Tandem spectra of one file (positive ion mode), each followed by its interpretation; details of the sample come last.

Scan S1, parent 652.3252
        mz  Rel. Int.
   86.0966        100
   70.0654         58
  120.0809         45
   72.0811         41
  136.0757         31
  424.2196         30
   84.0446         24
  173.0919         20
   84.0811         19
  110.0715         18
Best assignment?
C27H47N7NaO10+; most likely C27H47N7O10 as [M+Na]+. No structure assigned. This ion alone may not settle the call. RT = 181 s

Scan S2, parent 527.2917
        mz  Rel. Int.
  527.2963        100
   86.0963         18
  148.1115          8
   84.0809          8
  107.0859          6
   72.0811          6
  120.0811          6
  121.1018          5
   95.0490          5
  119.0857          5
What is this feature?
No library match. Candidate ion formulas, none certain: C33H39N2O4+ (score 0.09, explains 93%). Low-mass fragments fit 148.1115 C10H14N+, 107.0859 C8H11+, 86.0963 C5H12N+, 84.0809 C5H10N+, 72.0811 C4H10N+. Often a marker: 86.0963 (leucine or isoleucine immonium), 84.0809 (lysine or pipecolate immonium); isomers are possible. RT = 248 s

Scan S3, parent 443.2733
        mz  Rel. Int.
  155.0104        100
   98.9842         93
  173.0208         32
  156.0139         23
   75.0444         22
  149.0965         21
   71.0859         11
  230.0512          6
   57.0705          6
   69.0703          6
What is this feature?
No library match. No formula scored well. Low-mass fragments fit 149.0965 C10H13O+, 75.0444 C3H7O2+, 71.0859 C5H11+, 69.0703 C5H9+, 57.0705 C4H9+. RT = 353 s

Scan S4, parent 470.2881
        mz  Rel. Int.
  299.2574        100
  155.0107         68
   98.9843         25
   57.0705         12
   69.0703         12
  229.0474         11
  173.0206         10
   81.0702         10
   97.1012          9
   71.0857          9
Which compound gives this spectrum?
Tentatively the lipid LPA 18:1;O (C21H41O8P, [M+NH4]+). RT = 356 s

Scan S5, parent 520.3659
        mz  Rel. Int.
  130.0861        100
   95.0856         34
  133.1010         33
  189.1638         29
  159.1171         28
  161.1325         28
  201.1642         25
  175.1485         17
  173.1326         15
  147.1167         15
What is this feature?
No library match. Candidate ion formulas, none certain: C27H54NO6S+ (score 0.85, explains 96%). Low-mass fragments fit 161.1325 C12H17+, 159.1171 C12H15+, 133.1010 C10H13+, 130.0861 C6H12NO2+, 95.0856 C7H11+. RT = 276 s

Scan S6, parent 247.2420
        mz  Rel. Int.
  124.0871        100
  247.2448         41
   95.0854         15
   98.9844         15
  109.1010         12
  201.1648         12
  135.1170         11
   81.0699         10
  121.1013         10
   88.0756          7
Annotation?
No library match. No formula scored well. Low-mass fragments fit 135.1170 C10H15+, 121.1013 C9H13+, 109.1010 C8H13+, 95.0854 C7H11+, 81.0699 C6H9+. RT = 394 s

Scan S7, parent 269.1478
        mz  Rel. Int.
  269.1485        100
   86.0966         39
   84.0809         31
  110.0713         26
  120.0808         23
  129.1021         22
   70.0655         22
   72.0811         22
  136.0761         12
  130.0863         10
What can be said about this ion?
Tentative composition C11H22N2NaO4+. This ion alone may not settle the call. RT = 49 s

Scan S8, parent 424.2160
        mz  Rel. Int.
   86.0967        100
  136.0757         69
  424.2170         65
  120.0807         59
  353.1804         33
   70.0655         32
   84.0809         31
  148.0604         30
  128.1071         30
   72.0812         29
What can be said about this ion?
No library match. No formula scored well. Low-mass fragments fit 136.0757 C8H10NO+, 120.0807 C8H10N+, 86.0967 C5H12N+, 84.0809 C5H10N+, 70.0655 C4H8N+. Often a marker: 136.0757 (tyrosine immonium), 120.0807 (phenylalanine immonium), 86.0967 (leucine or isoleucine immonium); isomers are possible. RT = 52 s

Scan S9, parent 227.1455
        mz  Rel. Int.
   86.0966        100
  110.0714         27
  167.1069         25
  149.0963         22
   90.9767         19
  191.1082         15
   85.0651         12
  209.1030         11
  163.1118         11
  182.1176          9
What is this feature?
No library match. No formula scored well. Low-mass fragments fit 85.0651 C5H9O+. RT = 120 s

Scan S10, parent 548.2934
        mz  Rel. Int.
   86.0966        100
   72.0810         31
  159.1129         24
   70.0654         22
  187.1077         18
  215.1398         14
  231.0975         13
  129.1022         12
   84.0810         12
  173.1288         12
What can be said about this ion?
C23H42N5O10+; most likely C23H41N5O10 as [M+H]+. No structure assigned. RT = 136 s.
Ranked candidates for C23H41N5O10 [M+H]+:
  CC(C)CC(NC(=O)C(NC(=O)C(N)CO)C(C)C)C(=O)NC(CCC(=O)O)C(=O)NC(C(=O)O)C(C)O (in silico), p=0.14
  not listed, p=0.86

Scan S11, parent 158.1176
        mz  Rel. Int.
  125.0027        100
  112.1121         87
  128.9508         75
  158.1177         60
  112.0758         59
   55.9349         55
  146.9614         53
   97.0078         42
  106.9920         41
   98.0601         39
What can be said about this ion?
The ion is C8H16NO2+. Some main peaks are unassigned, so the spectrum may be mixed. RT = 29 s

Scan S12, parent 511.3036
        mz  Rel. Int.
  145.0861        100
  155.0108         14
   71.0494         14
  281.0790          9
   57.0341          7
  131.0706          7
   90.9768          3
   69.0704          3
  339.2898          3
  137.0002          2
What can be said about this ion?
Tentative composition C24H48O9P+. RT = 407 s

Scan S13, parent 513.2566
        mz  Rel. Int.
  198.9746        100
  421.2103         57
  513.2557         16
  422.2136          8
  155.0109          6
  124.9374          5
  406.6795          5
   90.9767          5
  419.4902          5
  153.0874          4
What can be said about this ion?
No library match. Candidate ion formulas, none certain: C26H38N2NaO7+ (score 0.24, explains 68%). RT = 397 s

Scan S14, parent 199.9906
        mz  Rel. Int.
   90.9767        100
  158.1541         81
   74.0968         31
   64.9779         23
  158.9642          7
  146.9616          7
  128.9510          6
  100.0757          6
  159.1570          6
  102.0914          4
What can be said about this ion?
Reads as inorganic or metal-containing ion. RT = 472 s

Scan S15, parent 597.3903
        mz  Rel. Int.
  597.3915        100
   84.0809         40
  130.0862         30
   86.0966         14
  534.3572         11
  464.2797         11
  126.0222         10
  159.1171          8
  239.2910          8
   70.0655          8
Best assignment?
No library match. Candidate ion formulas, none certain: C35H53N2O6+ (score 0.34, explains 77%). Low-mass fragments fit 159.1171 C12H15+, 130.0862 C6H12NO2+, 86.0966 C5H12N+, 84.0809 C5H10N+, 70.0655 C4H8N+. Often a marker: 86.0966 (leucine or isoleucine immonium), 84.0809 (lysine or pipecolate immonium), 70.0655 (proline immonium); isomers are possible. RT = 265 s

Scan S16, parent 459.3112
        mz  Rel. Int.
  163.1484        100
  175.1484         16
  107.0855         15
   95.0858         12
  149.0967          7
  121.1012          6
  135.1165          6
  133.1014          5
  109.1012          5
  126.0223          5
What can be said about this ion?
C28H43O5+; most likely C28H42O5 as [M+H]+. No structure assigned. RT = 314 s

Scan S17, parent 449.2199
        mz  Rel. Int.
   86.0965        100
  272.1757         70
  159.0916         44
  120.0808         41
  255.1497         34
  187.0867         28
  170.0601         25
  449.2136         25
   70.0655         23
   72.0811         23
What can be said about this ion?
[M+H]+ of C22H32N4O4S; a weak lead is CSCCC(NC(=O)C(Cc1c[nH]c2ccccc12)NC(=O)C(N)CC(C)C)C(=O)O or something close to it. RT = 198 s

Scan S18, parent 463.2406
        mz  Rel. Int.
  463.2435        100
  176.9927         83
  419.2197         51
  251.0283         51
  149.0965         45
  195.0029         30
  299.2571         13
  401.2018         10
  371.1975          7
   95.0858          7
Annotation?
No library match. No formula scored well. Low-mass fragments fit 149.0965 C10H13O+, 95.0858 C7H11+. RT = 353 s

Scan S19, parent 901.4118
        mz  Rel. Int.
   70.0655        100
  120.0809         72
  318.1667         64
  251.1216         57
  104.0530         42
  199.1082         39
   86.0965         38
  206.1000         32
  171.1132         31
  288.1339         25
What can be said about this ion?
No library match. No formula scored well. Low-mass fragments fit 171.1132 C8H15N2O2+, 120.0809 C8H10N+, 86.0965 C5H12N+, 70.0655 C4H8N+. Often a marker: 120.0809 (phenylalanine immonium), 86.0965 (leucine or isoleucine immonium), 70.0655 (proline immonium); isomers are possible. RT = 198 s

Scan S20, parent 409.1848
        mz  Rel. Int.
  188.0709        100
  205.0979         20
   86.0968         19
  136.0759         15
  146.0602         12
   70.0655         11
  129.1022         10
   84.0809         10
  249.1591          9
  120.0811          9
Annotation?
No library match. No formula scored well. Low-mass fragments fit 136.0759 C8H10NO+, 129.1022 C6H13N2O+, 86.0968 C5H12N+, 84.0809 C5H10N+, 70.0655 C4H8N+. Often a marker: 86.0968 (leucine or isoleucine immonium); isomers are possible. RT = 50 s

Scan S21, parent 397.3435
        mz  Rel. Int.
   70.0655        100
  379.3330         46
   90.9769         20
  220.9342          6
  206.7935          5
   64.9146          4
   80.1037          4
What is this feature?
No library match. Candidate ion formulas, none certain: C23H45N2O3+ (score 0.80, explains 57%). Top candidate: [M+H]+ of C23H44N2O3. Precursor loses H2O to 379.3330. Low-mass fragments fit 70.0655 C4H8N+. Often a marker: 70.0655 (proline immonium); isomers are possible. RT = 407 s

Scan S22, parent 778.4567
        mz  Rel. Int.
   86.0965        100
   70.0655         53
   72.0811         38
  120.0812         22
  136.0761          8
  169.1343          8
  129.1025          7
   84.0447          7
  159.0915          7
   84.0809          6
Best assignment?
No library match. No formula scored well. Low-mass fragments fit 136.0761 C8H10NO+, 120.0812 C8H10N+, 86.0965 C5H12N+, 72.0811 C4H10N+, 70.0655 C4H8N+. Often a marker: 120.0812 (phenylalanine immonium), 86.0965 (leucine or isoleucine immonium), 70.0655 (proline immonium); isomers are possible. RT = 221 s

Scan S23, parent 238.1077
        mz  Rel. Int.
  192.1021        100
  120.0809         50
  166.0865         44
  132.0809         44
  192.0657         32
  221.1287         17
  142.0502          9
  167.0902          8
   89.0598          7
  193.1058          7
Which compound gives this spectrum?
[M+H]+ of C12H15NO4; a weak lead is N-lactoyl-phenylalanine, CC(O)C(=O)NC(Cc1ccccc1)C(=O)O or something close to it. Likely class: Carboxylic acids and derivatives. RT = 50 s.
Ranked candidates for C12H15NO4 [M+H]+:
  N-lactoyl-phenylalanine, CC(O)C(=O)NC(Cc1ccccc1)C(=O)O, p=0.25
  3-hydroxypropionyl phenylalanine, O=C(CCO)NC(Cc1ccccc1)C(=O)O, p=0.08
  2-[(2-methoxyacetyl)amino]-3-phenylpropanoic acid, COCC(=O)NC(Cc1ccccc1)C(=O)O, p=0.06
  not listed, p=0.61

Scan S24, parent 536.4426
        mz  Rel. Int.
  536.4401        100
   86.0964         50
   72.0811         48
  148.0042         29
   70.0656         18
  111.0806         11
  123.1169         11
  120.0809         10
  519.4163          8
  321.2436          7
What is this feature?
C31H58N3O4+; most likely C31H57N3O4 as [M+H]+. No structure assigned. This scan alone may not settle the call. RT = 234 s

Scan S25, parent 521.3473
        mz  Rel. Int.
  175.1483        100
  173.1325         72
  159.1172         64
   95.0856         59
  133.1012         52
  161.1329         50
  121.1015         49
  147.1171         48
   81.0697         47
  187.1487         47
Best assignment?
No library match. No formula scored well. Low-mass fragments fit 173.1325 C13H17+, 161.1329 C12H17+, 159.1172 C12H15+, 133.1012 C10H13+, 95.0856 C7H11+. RT = 255 s

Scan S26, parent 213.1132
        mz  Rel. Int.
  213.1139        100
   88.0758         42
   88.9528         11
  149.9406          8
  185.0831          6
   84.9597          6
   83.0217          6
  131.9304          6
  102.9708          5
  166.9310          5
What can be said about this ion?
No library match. No formula scored well. Precursor loses C2H4 to 185.0831. Low-mass fragments fit 88.0758 C4H10NO+. RT = 358 s

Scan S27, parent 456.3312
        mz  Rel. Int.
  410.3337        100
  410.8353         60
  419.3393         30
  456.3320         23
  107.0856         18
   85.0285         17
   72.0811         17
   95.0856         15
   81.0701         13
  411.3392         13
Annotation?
Tentative composition C25H46NO6+. This scan alone may not settle the call. Some main peaks are unassigned, so the spectrum may be mixed. RT = 311 s

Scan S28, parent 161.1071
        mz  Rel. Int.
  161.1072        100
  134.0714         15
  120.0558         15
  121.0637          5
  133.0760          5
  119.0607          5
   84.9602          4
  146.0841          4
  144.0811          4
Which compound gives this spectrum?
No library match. No formula scored well. Precursor loses NH3 to 144.0811, C2H4 to 133.0760, C3H6 to 119.0607. Low-mass fragments fit 144.0811 C10H10N+, 133.0760 C8H9N2+, 119.0607 C7H7N2+. RT = 373 s

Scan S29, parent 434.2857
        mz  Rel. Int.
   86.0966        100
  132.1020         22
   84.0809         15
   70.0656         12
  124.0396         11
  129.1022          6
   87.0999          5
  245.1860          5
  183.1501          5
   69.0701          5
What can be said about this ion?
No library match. Candidate ion formulas, none certain: C20H40N3O7+ (score 0.14, explains 91%). Low-mass fragments fit 132.1020 C6H14NO2+, 124.0396 C6H6NO2+, 86.0966 C5H12N+, 84.0809 C5H10N+, 70.0656 C4H8N+. Often a marker: 86.0966 (leucine or isoleucine immonium), 84.0809 (lysine or pipecolate immonium); isomers are possible. RT = 222 s

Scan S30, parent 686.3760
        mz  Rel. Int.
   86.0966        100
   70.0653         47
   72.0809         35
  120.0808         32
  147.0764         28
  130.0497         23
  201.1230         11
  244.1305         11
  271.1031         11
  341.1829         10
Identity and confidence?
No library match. No formula scored well. Low-mass fragments fit 147.0764 C5H11N2O3+, 120.0808 C8H10N+, 86.0966 C5H12N+, 72.0809 C4H10N+, 70.0653 C4H8N+. Often a marker: 120.0808 (phenylalanine immonium), 86.0966 (leucine or isoleucine immonium), 70.0653 (proline immonium); isomers are possible. RT = 235 s

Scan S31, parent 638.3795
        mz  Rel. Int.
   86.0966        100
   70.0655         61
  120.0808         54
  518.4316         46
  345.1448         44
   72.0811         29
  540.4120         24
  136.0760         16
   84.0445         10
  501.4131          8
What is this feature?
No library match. No formula scored well. Low-mass fragments fit 136.0760 C8H10NO+, 120.0808 C8H10N+, 86.0966 C5H12N+, 72.0811 C4H10N+, 70.0655 C4H8N+. Often a marker: 136.0760 (tyrosine immonium), 120.0808 (phenylalanine immonium), 86.0966 (leucine or isoleucine immonium); isomers are possible. RT = 224 s

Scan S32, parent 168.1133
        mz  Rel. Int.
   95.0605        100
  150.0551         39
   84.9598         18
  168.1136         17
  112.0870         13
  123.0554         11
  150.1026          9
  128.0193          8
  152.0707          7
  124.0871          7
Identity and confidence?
Tentative composition C8H14N3O+. The call may need more than this one scan. RT = 21 s

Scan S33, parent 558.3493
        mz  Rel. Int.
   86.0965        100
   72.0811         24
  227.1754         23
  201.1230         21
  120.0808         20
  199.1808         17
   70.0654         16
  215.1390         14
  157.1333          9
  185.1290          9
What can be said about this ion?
Tentative composition C26H48N5O8+. The call may need more than this one scan. RT = 207 s
